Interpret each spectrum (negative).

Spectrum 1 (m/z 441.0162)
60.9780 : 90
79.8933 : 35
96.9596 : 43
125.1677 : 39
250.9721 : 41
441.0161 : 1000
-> Likely inorganic or metal-containing ion. Elutes at 1.0 min.

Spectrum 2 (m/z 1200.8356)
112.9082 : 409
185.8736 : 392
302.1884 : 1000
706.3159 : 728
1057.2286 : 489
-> Tentatively CC=CCC(C)C(O)C1C(=O)NC(CC)C(=O)N(C)CC(=O)N(C)C(C(C)CC)C(=O)NC(C(C)C)C(=O)N(C)C(CC(C)C)C(=O)NC(C)C(=O)NC(C)C(=O)N(C)C(CC(C)C)C(=O)N(C)C(CC(C)C)C(=O)N(C)C(C(C)C)C(=O)N1C or a related isomer (C62H111N11O12, [M-H]-). Elutes at 1.0 min.
Peaks:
706.3159 C30H44N9O11-
302.1884 C17H24N3O2-

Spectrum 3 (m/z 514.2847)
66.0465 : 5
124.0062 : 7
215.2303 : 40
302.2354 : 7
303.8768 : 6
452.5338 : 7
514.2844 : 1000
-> Ion formula probably C26H44NO7S-. Elutes at 1.1 min.

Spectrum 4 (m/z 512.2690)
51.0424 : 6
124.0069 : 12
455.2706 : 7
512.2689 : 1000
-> Ion formula probably C26H42NO7S-. Likely class: Steroids and steroid derivatives. Elutes at 1.1 min.
Candidates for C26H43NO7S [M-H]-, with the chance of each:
7-oxo-taurodeoxycholate, CC(CCC(=O)NCCS(=O)(=O)O)C1CCC2C3C(=O)CC4CC(O)CCC4(C)C3CC(O)C12C, p=36%
CC(CCC(=O)NCCS(=O)(=O)O)C1CCC2C3C(O)CC4CC(O)CCC4(C)C3CC(=O)C12C, p=19%
CC(CCC(=O)NCCS(=O)(=O)O)C1CCC2C3C(O)CC4CC(=O)CCC4(C)C3CC(O)C12C, p=5%
CC(CCC(=O)NCCS(=O)(=O)O)C1CCC23C4C(CC(O)C12C)C1(C)CCC(O)CC1CC43O, p=3%
not listed, p=37%
Peaks:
512.2689 C26H42NO7S- precursor
455.2706 C24H41NO5S-•
124.0069 C2H6NO3S-

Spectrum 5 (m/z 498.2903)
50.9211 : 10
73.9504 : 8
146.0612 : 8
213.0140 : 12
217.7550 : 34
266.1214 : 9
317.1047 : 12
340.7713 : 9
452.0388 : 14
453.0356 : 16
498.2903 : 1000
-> Ion formula probably C26H44NO6S-. Elutes at 1.1 min.

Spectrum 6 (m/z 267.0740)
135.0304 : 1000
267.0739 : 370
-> Ion formula probably C10H11N4O5-. Elutes at 1.1 min.
Candidates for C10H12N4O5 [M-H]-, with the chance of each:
Inosine, O=c1nc[nH]c2c1ncn2C1OC(CO)C(O)C1O, p=11%
Allopurinol riboside, OCC1OC(n2ncc3c(O)ncnc32)C(O)C1O, p=5%
not listed, p=84%
Peaks:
267.0739 C10H11N4O5- precursor
135.0304 C4H7O5-

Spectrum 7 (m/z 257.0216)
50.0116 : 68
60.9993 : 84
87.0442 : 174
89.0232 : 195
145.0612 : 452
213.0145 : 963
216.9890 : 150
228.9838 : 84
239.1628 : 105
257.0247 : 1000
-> Likely nickel adduct ion: NiC6H16N2O3Cl-. This scan alone may not settle the call. Elutes at 1.3 min.

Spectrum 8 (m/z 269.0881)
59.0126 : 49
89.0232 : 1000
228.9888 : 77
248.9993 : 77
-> Ion formula probably C9H17O9-. This scan alone may not settle the call. Elutes at 1.3 min.

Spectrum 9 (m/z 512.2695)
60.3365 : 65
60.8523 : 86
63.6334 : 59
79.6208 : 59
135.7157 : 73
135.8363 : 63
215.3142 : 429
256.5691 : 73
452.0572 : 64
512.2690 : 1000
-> Ion formula probably C26H42NO7S-. This scan alone may not settle the call. Elutes at 1.3 min.

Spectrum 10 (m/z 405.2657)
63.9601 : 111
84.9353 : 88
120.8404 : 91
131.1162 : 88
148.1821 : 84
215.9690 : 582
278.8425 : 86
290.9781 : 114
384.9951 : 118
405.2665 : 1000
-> The ion is C24H37O5-. This scan alone may not settle the call. Elutes at 1.4 min.

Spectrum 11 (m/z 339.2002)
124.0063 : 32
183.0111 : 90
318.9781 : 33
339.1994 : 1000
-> Ion formula probably C19H31O3S-. This scan alone may not settle the call. Elutes at 1.4 min.

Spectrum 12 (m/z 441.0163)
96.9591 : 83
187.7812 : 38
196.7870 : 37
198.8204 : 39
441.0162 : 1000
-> Likely inorganic or metal-containing ion. Elutes at 1.5 min.

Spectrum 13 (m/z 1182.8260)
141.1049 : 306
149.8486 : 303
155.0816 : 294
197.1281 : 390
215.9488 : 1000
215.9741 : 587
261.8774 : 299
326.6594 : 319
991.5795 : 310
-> Ion formula probably C62H108N11O11-. Another ion of the same compound would help confirm this. Elutes at 1.5 min.

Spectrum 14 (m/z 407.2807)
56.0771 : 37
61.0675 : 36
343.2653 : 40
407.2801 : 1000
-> Likely formula C24H40O5 ([M-H]-, ion C24H39O5-). Elutes at 1.5 min.

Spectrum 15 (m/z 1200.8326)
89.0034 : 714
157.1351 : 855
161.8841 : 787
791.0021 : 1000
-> The ion is C62H110N11O12-. Much of the strong signal is not assigned to this ion. Elutes at 1.5 min.

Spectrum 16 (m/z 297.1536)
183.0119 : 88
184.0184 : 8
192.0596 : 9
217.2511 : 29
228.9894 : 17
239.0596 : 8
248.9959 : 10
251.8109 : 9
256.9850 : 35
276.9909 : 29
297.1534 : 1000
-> Ion formula probably C16H25O3S-. This scan alone may not settle the call. Elutes at 1.5 min.

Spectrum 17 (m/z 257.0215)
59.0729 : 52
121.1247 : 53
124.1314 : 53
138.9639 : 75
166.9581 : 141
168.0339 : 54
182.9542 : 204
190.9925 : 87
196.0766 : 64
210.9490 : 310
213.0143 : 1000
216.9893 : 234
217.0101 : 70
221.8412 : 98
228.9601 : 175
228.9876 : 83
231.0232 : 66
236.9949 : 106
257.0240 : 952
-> Likely nickel adduct ion: NiC6H16N2O3Cl-. Elutes at 1.8 min.

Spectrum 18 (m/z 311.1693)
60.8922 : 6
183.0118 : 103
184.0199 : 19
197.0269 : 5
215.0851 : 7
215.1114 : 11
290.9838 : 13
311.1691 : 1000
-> The ion is C17H27O3S-. This scan alone may not settle the call. Elutes at 2.0 min.

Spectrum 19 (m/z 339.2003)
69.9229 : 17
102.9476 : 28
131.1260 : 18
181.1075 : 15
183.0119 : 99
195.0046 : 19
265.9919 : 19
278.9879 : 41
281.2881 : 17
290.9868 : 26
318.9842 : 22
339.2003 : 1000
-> Ion formula probably C19H31O3S-. This scan alone may not settle the call. Elutes at 2.0 min.

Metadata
Source: Mus musculus
MS platform: Thermo Q Exactive HF-X Orbitrap
Study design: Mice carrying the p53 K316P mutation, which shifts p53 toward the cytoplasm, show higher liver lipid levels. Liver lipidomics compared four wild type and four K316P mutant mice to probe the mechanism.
Run details: material: liver; method: reversed phase C18 lipidomics, positive/negative switching; strain: C57BL/6J; genotype: p53 K316P mutant; extract: water/methanol/MTBE liquid-liquid partition
Study: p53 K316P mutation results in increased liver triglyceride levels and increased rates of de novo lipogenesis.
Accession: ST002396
